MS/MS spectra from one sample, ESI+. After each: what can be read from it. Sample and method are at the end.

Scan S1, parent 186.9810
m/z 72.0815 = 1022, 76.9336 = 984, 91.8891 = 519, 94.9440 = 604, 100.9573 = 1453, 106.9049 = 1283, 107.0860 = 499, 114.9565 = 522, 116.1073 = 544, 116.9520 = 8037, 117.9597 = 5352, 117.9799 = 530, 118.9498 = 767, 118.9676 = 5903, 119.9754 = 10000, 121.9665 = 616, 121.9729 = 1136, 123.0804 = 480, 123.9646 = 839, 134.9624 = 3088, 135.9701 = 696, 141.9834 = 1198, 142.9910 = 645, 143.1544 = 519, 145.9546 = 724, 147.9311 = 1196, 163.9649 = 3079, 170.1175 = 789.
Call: Likely inorganic or metal-containing ion. Confidence 0.80. Observed at 391 s.

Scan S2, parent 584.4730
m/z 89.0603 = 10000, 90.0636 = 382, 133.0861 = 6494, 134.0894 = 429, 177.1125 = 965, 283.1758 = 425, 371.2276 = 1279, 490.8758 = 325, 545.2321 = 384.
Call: Tentatively CCCCCCCCCCCCCCOCCOCCOCCOCCOCCOCCOCCOCCO or a related isomer (C30H62O9, [M+NH4]+). Class: Organooxygen compounds. Confidence 0.60. Observed at 392 s.
Assigned peaks: m/z 371.2276 C16H35O9+; m/z 283.1758 C12H27O7+; m/z 177.1125 C8H17O4+; m/z 133.0861 C6H13O3+; m/z 89.0603 C4H9O2+
Ranked candidates for C30H62O9 [M+NH4]+: CCCCCCCCCCCCCCOCCOCCOCCOCCOCCOCCOCCOCCO (60%); not listed (40%)

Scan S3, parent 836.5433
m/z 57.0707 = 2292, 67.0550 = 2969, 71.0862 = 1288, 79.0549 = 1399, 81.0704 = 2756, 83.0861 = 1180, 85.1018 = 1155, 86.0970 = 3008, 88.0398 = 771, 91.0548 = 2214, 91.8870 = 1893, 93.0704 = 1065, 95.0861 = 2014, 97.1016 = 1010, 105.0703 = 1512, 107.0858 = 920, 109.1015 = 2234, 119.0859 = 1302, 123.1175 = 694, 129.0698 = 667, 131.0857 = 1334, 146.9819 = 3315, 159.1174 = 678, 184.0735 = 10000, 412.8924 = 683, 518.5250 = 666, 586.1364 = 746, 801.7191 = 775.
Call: Probably PS 40:6, C46H78NO10P, as [M+H]+. Confidence 0.73. Observed at 393 s.
Assigned peaks: m/z 184.0735 C5H15NO4P+; m/z 159.1174 C12H15+; m/z 131.0857 C10H11+; m/z 129.0698 C10H9+; m/z 123.1175 C9H15+; m/z 119.0859 C9H11+; m/z 109.1015 C8H13+; m/z 107.0858 C8H11+; m/z 105.0703 C8H9+; m/z 97.1016 C7H13+; m/z 95.0861 C7H11+; m/z 93.0704 C7H9+; m/z 91.0548 C7H7+; m/z 88.0398 C3H6NO2+; m/z 86.0970 C5H12N+; m/z 85.1018 C6H13+; m/z 83.0861 C6H11+; m/z 81.0704 C6H9+; m/z 79.0549 C6H7+; m/z 71.0862 C5H11+; m/z 67.0550 C5H7+; m/z 57.0707 C4H9+

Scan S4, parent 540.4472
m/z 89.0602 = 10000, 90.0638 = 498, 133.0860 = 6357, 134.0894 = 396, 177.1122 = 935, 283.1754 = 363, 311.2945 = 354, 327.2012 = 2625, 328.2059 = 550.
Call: Tentatively CCCCCCCCCCCCCCOCCOCCOCCOCCOCCOCCOCCO or a related isomer (C28H58O8, [M+NH4]+). Confidence 0.59. Observed at 394 s.
Assigned peaks: m/z 327.2012 C14H31O8+
Ranked candidates for C28H58O8 [M+NH4]+: CCCCCCCCCCCCCCOCCOCCOCCOCCOCCOCCOCCO (59%); not listed (41%)

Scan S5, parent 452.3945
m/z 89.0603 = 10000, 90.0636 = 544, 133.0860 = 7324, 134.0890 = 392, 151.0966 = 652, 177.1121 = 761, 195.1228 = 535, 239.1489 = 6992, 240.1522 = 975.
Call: Likely CCCCCCCCCCCCCCOCCOCCOCCOCCOCCO or a close isomer (C24H50O6, [M+NH4]+). Confidence 0.74. Observed at 397 s.
Assigned peaks: m/z 239.1489 C10H23O6+; m/z 195.1228 C8H19O5+; m/z 151.0966 C6H15O4+
Ranked candidates for C24H50O6 [M+NH4]+: CCCCCCCCCCCCCCOCCOCCOCCOCCOCCO (74%); not listed (26%)

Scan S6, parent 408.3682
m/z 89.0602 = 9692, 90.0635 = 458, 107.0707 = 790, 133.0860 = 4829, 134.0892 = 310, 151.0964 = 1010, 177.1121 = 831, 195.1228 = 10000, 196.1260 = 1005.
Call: Tentatively 2-[2-[2-(2-tetradecoxyethoxy)ethoxy]ethoxy]ethanol, CCCCCCCCCCCCCCOCCOCCOCCOCCO or a related isomer (C22H46O5, [M+NH4]+). Confidence 0.64. Observed at 398 s.
Assigned peaks: m/z 195.1228 C8H19O5+; m/z 151.0964 C6H15O4+; m/z 107.0707 C4H11O3+
Ranked candidates for C22H46O5 [M+NH4]+: 2-[2-[2-(2-tetradecoxyethoxy)ethoxy]ethoxy]ethanol, CCCCCCCCCCCCCCOCCOCCOCCOCCO (64%); not listed (36%)

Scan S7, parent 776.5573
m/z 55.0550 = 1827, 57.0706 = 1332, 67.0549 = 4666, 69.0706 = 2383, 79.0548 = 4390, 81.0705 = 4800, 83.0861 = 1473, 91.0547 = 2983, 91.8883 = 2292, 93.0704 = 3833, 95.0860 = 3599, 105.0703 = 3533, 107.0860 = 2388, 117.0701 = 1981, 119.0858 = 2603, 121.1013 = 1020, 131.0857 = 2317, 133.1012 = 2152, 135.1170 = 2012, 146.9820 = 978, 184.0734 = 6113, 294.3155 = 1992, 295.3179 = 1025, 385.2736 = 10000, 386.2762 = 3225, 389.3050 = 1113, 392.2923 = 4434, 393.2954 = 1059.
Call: The ion is C45H79NO7P+. Class: Glycerophospholipids. Confidence 0.99. Observed at 398 s.
Assigned peaks: m/z 392.2923 C20H43NO4P+; m/z 389.3050 C25H41O3+; m/z 294.3155 C20H40N+; m/z 184.0734 C5H15NO4P+; m/z 135.1170 C10H15+; m/z 133.1012 C10H13+; m/z 131.0857 C10H11+; m/z 121.1013 C9H13+; m/z 119.0858 C9H11+; m/z 117.0701 C9H9+; m/z 107.0860 C8H11+; m/z 105.0703 C8H9+; m/z 95.0860 C7H11+; m/z 93.0704 C7H9+; m/z 91.0547 C7H7+; m/z 83.0861 C6H11+; m/z 81.0705 C6H9+; m/z 79.0548 C6H7+; m/z 69.0706 C5H9+; m/z 67.0549 C5H7+; m/z 57.0706 C4H9+; m/z 55.0550 C4H7+

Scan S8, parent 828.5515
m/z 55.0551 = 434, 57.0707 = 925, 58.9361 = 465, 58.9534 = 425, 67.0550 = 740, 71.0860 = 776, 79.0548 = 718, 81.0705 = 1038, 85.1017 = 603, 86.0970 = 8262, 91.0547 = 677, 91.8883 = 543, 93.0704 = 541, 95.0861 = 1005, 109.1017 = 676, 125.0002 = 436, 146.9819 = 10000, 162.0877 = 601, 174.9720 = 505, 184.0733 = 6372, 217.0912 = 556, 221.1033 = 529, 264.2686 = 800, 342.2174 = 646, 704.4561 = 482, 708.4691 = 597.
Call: Probably PC 38:6, C46H80NO8P, as [M+Na]+. Confidence 0.79. Observed at 399 s.
Assigned peaks: m/z 342.2174 C16H34NNaO3P+; m/z 264.2686 C18H34N+; m/z 146.9819 C2H5NaO4P+; m/z 109.1017 C8H13+; m/z 95.0861 C7H11+; m/z 93.0704 C7H9+; m/z 91.0547 C7H7+; m/z 86.0970 C5H12N+; m/z 85.1017 C6H13+; m/z 81.0705 C6H9+; m/z 79.0548 C6H7+; m/z 71.0860 C5H11+; m/z 67.0550 C5H7+; m/z 57.0707 C4H9+; m/z 55.0551 C4H7+

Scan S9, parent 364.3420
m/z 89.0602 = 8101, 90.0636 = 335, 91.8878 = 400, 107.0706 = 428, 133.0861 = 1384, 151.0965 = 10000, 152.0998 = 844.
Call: Tentatively 2-[2-(2-tetradecoxyethoxy)ethoxy]ethanol, CCCCCCCCCCCCCCOCCOCCOCCO or a related isomer (C20H42O4, [M+NH4]+). Confidence 0.59. Observed at 400 s.
Assigned peaks: m/z 151.0965 C6H15O4+; m/z 107.0706 C4H11O3+
Ranked candidates for C20H42O4 [M+NH4]+: 2-[2-(2-tetradecoxyethoxy)ethoxy]ethanol, CCCCCCCCCCCCCCOCCOCCOCCO (59%); not listed (41%)

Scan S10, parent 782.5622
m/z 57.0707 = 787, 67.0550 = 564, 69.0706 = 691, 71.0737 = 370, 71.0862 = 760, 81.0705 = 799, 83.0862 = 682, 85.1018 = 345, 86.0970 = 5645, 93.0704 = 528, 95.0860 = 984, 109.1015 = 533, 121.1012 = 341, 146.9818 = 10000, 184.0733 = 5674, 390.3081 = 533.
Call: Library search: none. Formula: undetermined. Observed at 401 s.

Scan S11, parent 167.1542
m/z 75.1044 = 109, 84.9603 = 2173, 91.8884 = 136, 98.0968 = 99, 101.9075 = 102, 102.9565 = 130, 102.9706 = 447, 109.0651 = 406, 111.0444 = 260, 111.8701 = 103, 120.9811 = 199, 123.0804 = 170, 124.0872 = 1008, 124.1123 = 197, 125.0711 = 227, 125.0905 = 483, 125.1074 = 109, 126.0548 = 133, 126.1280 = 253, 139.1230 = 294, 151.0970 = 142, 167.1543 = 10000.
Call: Ion formula probably C10H19N2+. This scan alone may not settle the call. Observed at 405 s.

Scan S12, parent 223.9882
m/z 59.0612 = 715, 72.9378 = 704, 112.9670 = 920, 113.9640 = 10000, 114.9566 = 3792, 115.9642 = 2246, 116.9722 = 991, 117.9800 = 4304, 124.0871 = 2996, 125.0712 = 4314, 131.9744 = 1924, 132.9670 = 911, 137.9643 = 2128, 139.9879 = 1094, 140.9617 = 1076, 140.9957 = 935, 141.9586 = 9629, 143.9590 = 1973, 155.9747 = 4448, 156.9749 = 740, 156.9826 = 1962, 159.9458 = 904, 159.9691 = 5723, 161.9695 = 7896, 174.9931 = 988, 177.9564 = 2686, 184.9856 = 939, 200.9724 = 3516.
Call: Likely inorganic or metal-containing ion. Confidence 0.80. Observed at 406 s.

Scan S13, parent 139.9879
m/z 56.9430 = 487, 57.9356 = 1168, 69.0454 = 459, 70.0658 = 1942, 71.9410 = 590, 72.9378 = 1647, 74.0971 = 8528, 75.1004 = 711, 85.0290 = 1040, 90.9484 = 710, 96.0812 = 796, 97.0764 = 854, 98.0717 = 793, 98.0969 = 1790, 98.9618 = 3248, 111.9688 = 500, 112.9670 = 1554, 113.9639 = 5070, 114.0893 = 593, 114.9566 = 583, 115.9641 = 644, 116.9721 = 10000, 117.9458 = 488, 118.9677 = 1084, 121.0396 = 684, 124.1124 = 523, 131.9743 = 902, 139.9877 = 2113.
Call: Likely inorganic or metal-containing ion. This scan alone may not settle the call. Confidence 0.78. Observed at 409 s.

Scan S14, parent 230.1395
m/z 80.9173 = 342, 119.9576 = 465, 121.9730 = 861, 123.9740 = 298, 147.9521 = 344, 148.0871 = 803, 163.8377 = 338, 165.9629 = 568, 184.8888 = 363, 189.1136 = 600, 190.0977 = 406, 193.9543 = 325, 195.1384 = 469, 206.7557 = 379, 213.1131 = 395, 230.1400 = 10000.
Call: The ion is C12H16N5+. This scan alone may not settle the call. Observed at 409 s.

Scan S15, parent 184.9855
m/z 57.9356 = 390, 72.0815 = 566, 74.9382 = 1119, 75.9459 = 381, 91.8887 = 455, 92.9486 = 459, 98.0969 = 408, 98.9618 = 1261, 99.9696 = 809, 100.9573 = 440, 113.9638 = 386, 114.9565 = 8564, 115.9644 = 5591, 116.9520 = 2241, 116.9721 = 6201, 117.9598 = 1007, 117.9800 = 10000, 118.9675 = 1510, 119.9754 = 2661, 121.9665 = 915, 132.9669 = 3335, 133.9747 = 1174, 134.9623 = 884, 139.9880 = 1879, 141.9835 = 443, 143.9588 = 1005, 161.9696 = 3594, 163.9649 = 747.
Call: Likely inorganic or metal-containing ion. This scan alone may not settle the call. Confidence 0.78. Observed at 410 s.

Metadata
Acquired on: Q Exactive
Study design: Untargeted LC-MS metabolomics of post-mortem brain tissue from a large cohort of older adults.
Run type: blank
Dataset: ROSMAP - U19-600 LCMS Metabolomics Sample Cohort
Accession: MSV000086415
